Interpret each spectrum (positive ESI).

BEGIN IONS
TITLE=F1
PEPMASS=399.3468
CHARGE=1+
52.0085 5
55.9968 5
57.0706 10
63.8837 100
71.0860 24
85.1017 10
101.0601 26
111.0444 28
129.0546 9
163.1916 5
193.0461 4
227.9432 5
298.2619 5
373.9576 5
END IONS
By mass alone: 129.0546 C6H9O3+, 111.0444 C6H7O2+, 101.0601 C5H9O2+, 85.1017 C6H13+, 71.0860 C5H11+, 57.0706 C4H9+. It comes off at 38 s.

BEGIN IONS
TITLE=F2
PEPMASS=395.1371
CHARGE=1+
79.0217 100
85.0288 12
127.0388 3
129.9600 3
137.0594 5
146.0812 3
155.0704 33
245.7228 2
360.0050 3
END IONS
By mass alone: 155.0704 C8H11O3+, 85.0288 C4H5O2+. It comes off at 57 s.

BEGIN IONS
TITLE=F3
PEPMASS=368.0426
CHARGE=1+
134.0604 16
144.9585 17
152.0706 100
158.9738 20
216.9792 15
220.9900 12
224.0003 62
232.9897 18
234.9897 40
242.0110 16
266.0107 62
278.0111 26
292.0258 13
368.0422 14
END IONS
Reads as iron adduct ion (FeC14H18NO7+). Confidence 0.77. It comes off at 52 s.

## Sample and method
Sample origin: Euphorbiaceae
MS platform: Q-Exactive Plus
Preparation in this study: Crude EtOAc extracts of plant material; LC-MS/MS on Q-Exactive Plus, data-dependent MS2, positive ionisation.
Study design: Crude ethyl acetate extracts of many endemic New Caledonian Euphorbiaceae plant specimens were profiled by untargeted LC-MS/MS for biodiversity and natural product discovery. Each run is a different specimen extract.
Extract: ethyl acetate
Setting: New Caledonia
Method: Q-Exactive Plus, ddMS2, positive mode
Material: plant crude extract
Title: New Caledonian Euphorbiaceae part2
